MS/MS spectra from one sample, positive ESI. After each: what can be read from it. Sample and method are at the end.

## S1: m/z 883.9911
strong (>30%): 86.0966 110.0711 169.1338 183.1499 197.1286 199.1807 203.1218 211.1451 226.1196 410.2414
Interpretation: Low-mass fragments fit 169.1338 C9H17N2O+, 110.0711 C5H8N3+, 86.0966 C5H12N+. Commonly read as 110.0711 (histidine immonium), 86.0966 (leucine or isoleucine immonium), though other structures fit. No confident formula. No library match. Eluted at 4.8 min.

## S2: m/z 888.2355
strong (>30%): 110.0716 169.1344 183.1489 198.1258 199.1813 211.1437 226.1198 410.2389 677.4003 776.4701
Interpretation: Low-mass fragments fit 169.1344 C9H17N2O+, 110.0716 C5H8N3+. Commonly read as 110.0716 (histidine immonium), though other structures fit. No confident formula. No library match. Eluted at 4.8 min.

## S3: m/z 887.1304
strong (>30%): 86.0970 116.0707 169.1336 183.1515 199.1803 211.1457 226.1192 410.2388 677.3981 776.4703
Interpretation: Low-mass fragments fit 169.1336 C9H17N2O+, 116.0707 C5H10NO2+, 86.0970 C5H12N+. Commonly read as 86.0970 (leucine or isoleucine immonium), though other structures fit. No confident formula. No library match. Eluted at 4.8 min.

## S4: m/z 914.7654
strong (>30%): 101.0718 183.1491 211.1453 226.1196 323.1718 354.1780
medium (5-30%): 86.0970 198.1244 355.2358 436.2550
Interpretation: Low-mass fragments fit 101.0718 C4H9N2O+, 86.0970 C5H12N+. Commonly read as 86.0970 (leucine or isoleucine immonium), though other structures fit. No confident formula. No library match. Eluted at 4.8 min.

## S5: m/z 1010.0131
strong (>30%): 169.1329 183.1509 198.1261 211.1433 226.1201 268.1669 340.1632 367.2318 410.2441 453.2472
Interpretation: No confident formula. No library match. Eluted at 5.2 min.

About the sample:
Sample origin: Homo sapiens
Acquired on: maXis
Preparation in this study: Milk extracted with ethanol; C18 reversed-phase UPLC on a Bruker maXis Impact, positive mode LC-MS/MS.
Study design: Human breast milk from mothers of late preterm infants was profiled by untargeted metabolomics.
Method: C18 RP-UPLC, positive mode, Bruker maXis Impact
Clinical group: healthy
Extract: ethanol
Material: breast milk
Accession: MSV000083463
